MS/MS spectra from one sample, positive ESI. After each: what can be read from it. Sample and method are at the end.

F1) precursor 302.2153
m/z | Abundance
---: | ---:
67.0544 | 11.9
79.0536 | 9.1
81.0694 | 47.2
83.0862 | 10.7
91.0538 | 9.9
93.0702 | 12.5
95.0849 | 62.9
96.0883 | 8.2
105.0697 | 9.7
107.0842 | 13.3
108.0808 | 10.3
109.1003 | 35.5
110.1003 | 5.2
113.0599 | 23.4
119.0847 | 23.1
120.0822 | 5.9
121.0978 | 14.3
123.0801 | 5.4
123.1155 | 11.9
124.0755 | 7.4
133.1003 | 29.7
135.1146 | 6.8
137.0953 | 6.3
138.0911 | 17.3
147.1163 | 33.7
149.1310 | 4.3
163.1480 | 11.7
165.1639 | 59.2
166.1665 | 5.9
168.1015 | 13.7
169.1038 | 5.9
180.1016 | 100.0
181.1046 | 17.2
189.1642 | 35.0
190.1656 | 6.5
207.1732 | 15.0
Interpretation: Tentative composition C16H32NO2S+. A better scan would help confirm this. Retention 4.6 min.
Peak formulas, by exact mass: 207.1732 = C14H23O+ (C2H9NOS lost) | 189.1642 = C14H21+ | 168.1015 = C9H14NO2+ | 165.1639 = C12H21+ | 163.1480 = C12H19+ | 147.1163 = C11H15+ | 138.0911 = C8H12NO+ | 137.0953 = C9H13O+ | 133.1003 = C10H13+ | 124.0755 = C7H10NO+ | 123.0801 = C8H11O+ | 119.0847 = C9H11+ | 113.0599 = C6H9O2+ | 109.1003 = C8H13+ | 108.0808 = C7H10N+ | 105.0697 = C8H9+ | 95.0849 = C7H11+ | 93.0702 = C7H9+ | 91.0538 = C7H7+ | 83.0862 = C6H11+ | 81.0694 = C6H9+ | 79.0536 = C6H7+ | 67.0544 = C5H7+

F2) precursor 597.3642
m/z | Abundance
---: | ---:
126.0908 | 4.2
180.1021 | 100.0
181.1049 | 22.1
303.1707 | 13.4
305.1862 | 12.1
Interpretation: [M+H]+ of C33H48N4O6, probably Stercobilinogen, CCC1C(=O)NC(Cc2[nH]c(Cc3[nH]c(CC4NC(=O)C(C)C4CC)c(C)c3CCC(=O)O)c(CCC(=O)O)c2C)C1C. Likely class: Tetrapyrroles and derivatives. Retention 4.7 min.
Peak formulas, by exact mass: 305.1862 = C17H25N2O3+ | 303.1707 = C17H23N2O3+ | 180.1021 = C10H14NO2+ | 126.0908 = C7H12NO+
Chance of each structure for C33H48N4O6 [M+H]+: 0.71 Stercobilinogen, CCC1C(=O)NC(Cc2[nH]c(Cc3[nH]c(CC4NC(=O)C(C)C4CC)c(C)c3CCC(=O)O)c(CCC(=O)O)c2C)C1C | 0.29 not listed

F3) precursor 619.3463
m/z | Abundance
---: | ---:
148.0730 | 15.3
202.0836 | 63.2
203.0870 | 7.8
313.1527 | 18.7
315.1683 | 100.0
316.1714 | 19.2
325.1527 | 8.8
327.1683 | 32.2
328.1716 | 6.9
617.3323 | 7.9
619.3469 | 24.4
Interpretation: [M+Na]+ of C33H48N4O6, probably Stercobilinogen, CCC1C(=O)NC(Cc2[nH]c(Cc3[nH]c(CC4NC(=O)C(C)C4CC)c(C)c3CCC(=O)O)c(CCC(=O)O)c2C)C1C. Retention 4.7 min.
Peak formulas, by exact mass: 619.3469 = precursor | 325.1527 = C19H21N2O3+ | 315.1683 = C18H23N2O3+ | 313.1527 = C18H21N2O3+ | 202.0836 = C10H13NNaO2+ | 148.0730 = C7H11NNaO+
Chance of each structure for C33H48N4O6 [M+Na]+: 0.75 Stercobilinogen, CCC1C(=O)NC(Cc2[nH]c(Cc3[nH]c(CC4NC(=O)C(C)C4CC)c(C)c3CCC(=O)O)c(CCC(=O)O)c2C)C1C | 0.25 not listed

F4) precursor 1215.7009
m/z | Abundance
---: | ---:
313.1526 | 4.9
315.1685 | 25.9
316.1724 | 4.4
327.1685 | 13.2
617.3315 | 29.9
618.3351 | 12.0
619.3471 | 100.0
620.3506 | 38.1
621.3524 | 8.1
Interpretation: Tentative composition C66H96N8NaO12+. Some main peaks are unassigned, so the spectrum may be mixed. Retention 4.7 min.

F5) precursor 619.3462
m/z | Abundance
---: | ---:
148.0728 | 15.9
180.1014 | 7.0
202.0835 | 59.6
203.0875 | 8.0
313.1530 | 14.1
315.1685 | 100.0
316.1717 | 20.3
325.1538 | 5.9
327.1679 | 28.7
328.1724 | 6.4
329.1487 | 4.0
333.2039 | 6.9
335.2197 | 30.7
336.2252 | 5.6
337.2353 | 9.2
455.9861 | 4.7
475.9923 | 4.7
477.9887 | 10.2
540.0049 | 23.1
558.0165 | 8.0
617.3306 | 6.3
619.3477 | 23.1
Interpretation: Tentatively Stercobilinogen, CCC1C(=O)NC(Cc2[nH]c(Cc3[nH]c(CC4NC(=O)C(C)C4CC)c(C)c3CCC(=O)O)c(CCC(=O)O)c2C)C1C (C33H48N4O6, [M+Na]+). Retention 4.8 min.
Peak formulas, by exact mass: 619.3477 = precursor | 329.1487 = C18H21N2O4+ | 327.1679 = C17H24N2NaO3+ | 325.1538 = C19H21N2O3+ | 315.1685 = C18H23N2O3+ | 313.1530 = C18H21N2O3+ | 202.0835 = C10H13NNaO2+ | 180.1014 = C10H14NO2+ | 148.0728 = C7H11NNaO+
Chance of each structure for C33H48N4O6 [M+Na]+: 0.70 Stercobilinogen, CCC1C(=O)NC(Cc2[nH]c(Cc3[nH]c(CC4NC(=O)C(C)C4CC)c(C)c3CCC(=O)O)c(CCC(=O)O)c2C)C1C | 0.30 not listed

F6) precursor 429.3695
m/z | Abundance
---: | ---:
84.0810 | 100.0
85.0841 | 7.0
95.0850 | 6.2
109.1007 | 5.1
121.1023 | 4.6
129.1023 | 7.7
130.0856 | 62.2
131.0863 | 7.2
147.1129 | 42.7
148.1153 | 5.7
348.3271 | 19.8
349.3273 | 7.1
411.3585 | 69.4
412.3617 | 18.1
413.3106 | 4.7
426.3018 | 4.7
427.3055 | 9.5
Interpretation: Tentatively 6-amino-2-(12-hydroxyoctadecanoylamino)hexanoic acid, CCCCCCC(O)CCCCCCCCCCC(=O)NC(CCCCN)C(=O)O or a related isomer (C24H48N2O4, [M+H]+). Likely class: Carboxylic acids and derivatives. Retention 4.8 min.
Peak formulas, by exact mass: 411.3585 = C24H47N2O3+ (H2O lost) | 147.1129 = C6H15N2O2+ | 130.0856 = C6H12NO2+ | 129.1023 = C6H13N2O+ | 109.1007 = C8H13+ | 95.0850 = C7H11+ | 84.0810 = C5H10N+
Chance of each structure for C24H48N2O4 [M+H]+: 0.26 6-amino-2-(12-hydroxyoctadecanoylamino)hexanoic acid, CCCCCCC(O)CCCCCCCCCCC(=O)NC(CCCCN)C(=O)O | 0.03 CCCCCCC(O)CCCCCCCCCCC(=O)NCCCCC(N)C(=O)O (in silico) | 0.71 not listed

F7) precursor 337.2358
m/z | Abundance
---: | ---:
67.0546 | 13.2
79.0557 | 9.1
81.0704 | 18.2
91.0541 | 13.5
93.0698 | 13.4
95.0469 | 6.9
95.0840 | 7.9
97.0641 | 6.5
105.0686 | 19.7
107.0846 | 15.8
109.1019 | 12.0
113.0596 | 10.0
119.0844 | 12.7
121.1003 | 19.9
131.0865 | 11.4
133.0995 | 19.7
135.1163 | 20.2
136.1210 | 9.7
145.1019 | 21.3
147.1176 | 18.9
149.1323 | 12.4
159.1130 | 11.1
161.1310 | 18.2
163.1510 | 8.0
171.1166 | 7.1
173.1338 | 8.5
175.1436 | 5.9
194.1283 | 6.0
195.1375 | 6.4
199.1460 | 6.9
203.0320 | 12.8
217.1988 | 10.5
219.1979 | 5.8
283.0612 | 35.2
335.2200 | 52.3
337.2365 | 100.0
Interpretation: Tentative composition C20H33O4+. Retention 5.0 min.

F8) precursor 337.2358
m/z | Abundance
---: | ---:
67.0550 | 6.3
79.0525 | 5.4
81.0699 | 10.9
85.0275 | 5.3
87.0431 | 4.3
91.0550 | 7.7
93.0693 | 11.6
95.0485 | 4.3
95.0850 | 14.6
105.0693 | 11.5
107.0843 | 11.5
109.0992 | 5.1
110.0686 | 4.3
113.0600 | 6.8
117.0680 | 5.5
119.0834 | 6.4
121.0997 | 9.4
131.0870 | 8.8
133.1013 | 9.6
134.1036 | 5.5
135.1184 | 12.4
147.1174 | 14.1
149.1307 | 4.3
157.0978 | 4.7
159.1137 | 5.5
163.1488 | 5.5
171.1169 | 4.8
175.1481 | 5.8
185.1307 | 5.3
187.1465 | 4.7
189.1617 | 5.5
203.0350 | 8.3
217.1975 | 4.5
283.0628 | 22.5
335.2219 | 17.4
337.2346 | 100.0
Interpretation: Low-mass fragments fit 133.1013 C10H13+, 113.0600 C6H9O2+, 105.0693 C8H9+, 95.0850 C7H11+, 95.0485 C6H7O+, 93.0693 C7H9+, 81.0699 C6H9+. No formula scored well. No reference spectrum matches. Retention 5.0 min.

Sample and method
Species: Homo sapiens
Instrument: maXis
Material: homogenized human fecal material
Method: positive polarity, maXis Q-TOF
Project: NIST Human Fecal Material Standards Positive Polarity Q-TOF
